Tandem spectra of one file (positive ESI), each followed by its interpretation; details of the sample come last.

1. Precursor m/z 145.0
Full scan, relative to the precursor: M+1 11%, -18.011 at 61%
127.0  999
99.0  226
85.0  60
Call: Tentative composition C6H9O4+. The call may need more than this one scan. Eluted at 275 s. CE 35.

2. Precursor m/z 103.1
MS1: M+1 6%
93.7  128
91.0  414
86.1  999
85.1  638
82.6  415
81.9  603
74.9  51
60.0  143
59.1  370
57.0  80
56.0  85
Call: Tentative composition C6H15O+. The call may need more than this one scan. Eluted at 292 s. CE 35.

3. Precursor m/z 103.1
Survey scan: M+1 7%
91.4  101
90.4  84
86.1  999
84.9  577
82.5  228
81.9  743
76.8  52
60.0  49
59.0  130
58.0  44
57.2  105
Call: Tentative composition C6H15O+. The call may need more than this one scan. Eluted at 293 s. CE 35.

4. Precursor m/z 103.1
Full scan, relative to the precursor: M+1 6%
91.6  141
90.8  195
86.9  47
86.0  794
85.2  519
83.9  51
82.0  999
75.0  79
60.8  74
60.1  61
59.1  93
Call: Tentative composition C6H15O+. The call may need more than this one scan. Eluted at 284 s. CE 35.

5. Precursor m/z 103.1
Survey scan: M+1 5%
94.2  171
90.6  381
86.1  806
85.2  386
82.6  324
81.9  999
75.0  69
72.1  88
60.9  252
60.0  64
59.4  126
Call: Tentative composition C6H15O+. The call may need more than this one scan. Eluted at 324 s. CE 35.

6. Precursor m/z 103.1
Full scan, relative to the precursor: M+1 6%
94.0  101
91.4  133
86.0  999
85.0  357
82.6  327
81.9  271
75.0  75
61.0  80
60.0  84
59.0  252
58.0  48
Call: Tentative composition C6H15O+. The call may need more than this one scan. Eluted at 278 s. CE 35.

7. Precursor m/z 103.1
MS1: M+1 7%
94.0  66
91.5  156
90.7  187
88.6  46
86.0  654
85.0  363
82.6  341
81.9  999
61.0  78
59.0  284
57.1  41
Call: Tentative composition C6H15O+. The call may need more than this one scan. Eluted at 302 s. CE 35.

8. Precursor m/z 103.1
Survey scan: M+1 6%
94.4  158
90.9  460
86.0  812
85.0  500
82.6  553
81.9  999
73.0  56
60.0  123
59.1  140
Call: Tentative composition C6H15O+. The call may need more than this one scan. Eluted at 290 s. CE 35.

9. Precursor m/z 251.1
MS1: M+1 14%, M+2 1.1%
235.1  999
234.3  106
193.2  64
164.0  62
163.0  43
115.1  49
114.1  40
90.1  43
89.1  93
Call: Tentative composition C13H19N2O3+. The call may need more than this one scan. Eluted at 304 s. CE 35.

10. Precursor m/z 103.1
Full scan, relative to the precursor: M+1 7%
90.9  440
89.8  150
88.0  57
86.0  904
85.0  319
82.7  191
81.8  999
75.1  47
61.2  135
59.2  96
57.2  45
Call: Tentative composition C6H15O+. The call may need more than this one scan. Eluted at 282 s. CE 35.

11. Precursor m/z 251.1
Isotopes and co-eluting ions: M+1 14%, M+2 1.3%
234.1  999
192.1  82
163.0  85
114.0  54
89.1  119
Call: Tentative composition C13H19N2O3+. The call may need more than this one scan. Eluted at 308 s. CE 35.

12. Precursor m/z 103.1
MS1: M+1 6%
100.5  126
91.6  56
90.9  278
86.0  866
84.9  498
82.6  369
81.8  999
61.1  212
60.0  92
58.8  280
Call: Tentative composition C6H15O+. The call may need more than this one scan. Eluted at 299 s. CE 35.

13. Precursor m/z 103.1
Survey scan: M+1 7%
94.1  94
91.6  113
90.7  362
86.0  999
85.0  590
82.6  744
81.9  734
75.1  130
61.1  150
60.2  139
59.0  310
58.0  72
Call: Tentative composition C6H15O+. The call may need more than this one scan. Eluted at 280 s. CE 35.

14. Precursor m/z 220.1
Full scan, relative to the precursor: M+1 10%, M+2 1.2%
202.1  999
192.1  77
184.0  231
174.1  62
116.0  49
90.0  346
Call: Tentative composition C9H18NO5+. The call may need more than this one scan. Eluted at 292 s. CE 35.

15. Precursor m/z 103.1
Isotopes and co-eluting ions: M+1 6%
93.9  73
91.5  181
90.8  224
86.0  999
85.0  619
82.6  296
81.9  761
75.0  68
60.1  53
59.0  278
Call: Tentative composition C6H15O+. The call may need more than this one scan. Eluted at 297 s. CE 35.

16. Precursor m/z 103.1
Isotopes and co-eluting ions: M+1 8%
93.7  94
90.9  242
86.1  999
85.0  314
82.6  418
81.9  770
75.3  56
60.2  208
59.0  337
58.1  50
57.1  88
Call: Tentative composition C6H15O+. The call may need more than this one scan. Eluted at 288 s. CE 35.

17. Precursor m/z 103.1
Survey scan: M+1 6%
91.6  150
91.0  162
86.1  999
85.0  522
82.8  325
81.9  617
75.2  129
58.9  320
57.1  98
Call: Tentative composition C6H15O+. The call may need more than this one scan. Eluted at 295 s. CE 35.

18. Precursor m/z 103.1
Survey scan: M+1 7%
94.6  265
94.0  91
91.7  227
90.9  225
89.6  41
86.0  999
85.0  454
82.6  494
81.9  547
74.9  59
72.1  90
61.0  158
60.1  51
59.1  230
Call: Tentative composition C6H15O+. The call may need more than this one scan. Eluted at 308 s. CE 35.

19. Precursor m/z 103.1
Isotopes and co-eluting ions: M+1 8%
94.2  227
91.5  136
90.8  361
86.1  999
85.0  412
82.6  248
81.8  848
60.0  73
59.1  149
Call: Tentative composition C6H15O+. The call may need more than this one scan. Eluted at 310 s. CE 35.

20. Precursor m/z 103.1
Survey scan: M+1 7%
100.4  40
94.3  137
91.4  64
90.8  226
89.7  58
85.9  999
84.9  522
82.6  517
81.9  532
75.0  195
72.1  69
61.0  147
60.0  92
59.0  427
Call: Tentative composition C6H15O+. The call may need more than this one scan. Eluted at 304 s. CE 35.

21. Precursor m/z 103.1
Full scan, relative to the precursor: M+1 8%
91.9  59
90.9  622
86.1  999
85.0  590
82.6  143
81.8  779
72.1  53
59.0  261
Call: Tentative composition C6H15O+. The call may need more than this one scan. Eluted at 301 s. CE 35.

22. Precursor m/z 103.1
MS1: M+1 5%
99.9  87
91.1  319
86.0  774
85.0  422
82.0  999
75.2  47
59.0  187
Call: Tentative composition C6H15O+. The call may need more than this one scan. Eluted at 286 s. CE 35.

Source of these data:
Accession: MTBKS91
